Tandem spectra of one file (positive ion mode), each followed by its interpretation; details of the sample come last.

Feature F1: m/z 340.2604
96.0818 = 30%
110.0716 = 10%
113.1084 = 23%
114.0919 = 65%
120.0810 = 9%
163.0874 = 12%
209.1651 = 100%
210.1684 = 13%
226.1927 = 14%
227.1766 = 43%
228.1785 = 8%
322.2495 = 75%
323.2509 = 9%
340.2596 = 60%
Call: Precursor loses H2O to 322.2495. Assigned ions: 322.2495 C18H32N3O2+, 209.1651 C12H21N2O+, 114.0919 C6H12NO+. Likely O=C1CCCCCNC(=O)CCCCCNC(=O)CCCCCN1 (C18H33N3O3, [M+H]+). Class: Lactams. Elutes at 3.1 min.
Possible structures for C18H33N3O3 [M+H]+ (probability): O=C1CCCCCNC(=O)CCCCCNC(=O)CCCCCN1: 72%; something else: 28%

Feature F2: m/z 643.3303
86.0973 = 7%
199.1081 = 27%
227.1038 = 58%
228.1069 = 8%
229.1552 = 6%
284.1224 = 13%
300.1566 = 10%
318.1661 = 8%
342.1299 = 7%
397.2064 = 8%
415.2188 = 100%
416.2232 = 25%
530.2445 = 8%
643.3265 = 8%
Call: Low-mass fragments fit 86.0973 C5H12N+. Formula candidates: C27H51N2O15+ 0.09. Elutes at 3.3 min.

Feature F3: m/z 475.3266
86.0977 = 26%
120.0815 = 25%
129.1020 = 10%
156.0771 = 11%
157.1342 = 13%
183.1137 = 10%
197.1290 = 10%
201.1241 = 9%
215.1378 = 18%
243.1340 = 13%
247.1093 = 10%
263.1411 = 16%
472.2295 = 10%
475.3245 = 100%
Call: Low-mass fragments fit 120.0815 C8H10N+, 86.0977 C5H12N+. Elutes at 3.5 min.

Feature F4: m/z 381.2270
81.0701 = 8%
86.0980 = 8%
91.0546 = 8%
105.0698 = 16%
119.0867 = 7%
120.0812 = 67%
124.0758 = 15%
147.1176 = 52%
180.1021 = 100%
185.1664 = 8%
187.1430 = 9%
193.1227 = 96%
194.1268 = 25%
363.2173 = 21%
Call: Precursor loses H2O to 363.2173. Low-mass fragments fit 147.1176 C11H15+, 120.0812 C8H10N+, 119.0867 C9H11+, 91.0546 C7H7+, 86.0980 C5H12N+, 81.0701 C6H9+. Elutes at 3.6 min.

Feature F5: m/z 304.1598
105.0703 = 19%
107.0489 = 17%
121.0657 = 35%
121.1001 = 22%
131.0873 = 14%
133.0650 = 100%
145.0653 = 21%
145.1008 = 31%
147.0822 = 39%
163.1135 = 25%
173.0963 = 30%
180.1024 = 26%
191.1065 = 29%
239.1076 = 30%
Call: Low-mass fragments fit 105.0703 C8H9+. Elutes at 3.7 min.

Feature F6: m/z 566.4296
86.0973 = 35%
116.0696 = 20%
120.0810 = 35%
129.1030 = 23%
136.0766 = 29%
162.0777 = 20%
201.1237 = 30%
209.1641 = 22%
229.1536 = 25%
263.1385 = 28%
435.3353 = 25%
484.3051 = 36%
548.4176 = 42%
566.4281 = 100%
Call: Precursor loses H2O to 548.4176. Low-mass fragments fit 116.0696 C5H10NO2+, 86.0973 C5H12N+. Elutes at 3.7 min.

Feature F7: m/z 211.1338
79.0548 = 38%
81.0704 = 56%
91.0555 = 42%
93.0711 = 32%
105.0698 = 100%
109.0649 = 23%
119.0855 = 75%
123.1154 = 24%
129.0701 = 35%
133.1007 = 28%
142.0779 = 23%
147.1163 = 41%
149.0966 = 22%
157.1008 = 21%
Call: Tentative composition C12H19O3+. This scan alone may not settle the call. Elutes at 3.8 min.

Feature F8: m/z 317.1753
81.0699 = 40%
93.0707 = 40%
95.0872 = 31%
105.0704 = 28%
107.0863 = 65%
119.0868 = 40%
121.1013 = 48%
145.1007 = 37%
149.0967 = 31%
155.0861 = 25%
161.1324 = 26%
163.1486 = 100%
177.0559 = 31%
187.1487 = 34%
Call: Fragment formulas: 163.1486 C12H19+, 107.0863 C8H11+. Tentative composition C19H25O4+. Elutes at 4.2 min.

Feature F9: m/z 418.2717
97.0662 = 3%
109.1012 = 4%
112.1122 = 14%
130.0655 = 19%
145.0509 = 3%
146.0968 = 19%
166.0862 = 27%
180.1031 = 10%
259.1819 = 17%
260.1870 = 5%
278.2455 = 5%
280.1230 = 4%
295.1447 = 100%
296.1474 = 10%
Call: Low-mass fragments fit 146.0968 C10H12N+, 130.0655 C9H8N+, 112.1122 C7H14N+. Elutes at 5.2 min.

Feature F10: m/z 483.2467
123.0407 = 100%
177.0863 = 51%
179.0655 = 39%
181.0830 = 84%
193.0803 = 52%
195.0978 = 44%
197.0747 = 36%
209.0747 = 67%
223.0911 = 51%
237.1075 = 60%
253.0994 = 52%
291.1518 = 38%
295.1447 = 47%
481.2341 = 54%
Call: Unknown. Elutes at 9.4 min.

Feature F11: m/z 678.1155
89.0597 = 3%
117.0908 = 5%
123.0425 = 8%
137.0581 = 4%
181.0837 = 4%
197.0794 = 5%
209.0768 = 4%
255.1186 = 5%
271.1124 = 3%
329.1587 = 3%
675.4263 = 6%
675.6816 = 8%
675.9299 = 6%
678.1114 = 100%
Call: Low-mass fragments fit 89.0597 C4H9O2+. Elutes at 9.6 min.

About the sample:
Sample origin: Mus musculus
Acquired on: maXis
Preparation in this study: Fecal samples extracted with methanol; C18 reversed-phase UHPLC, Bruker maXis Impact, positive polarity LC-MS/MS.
Material: feces
Extract: methanol
Method: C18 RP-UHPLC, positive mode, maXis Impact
Title: SEED Mouse Fecal
Keywords: mouse, fecal, SEED
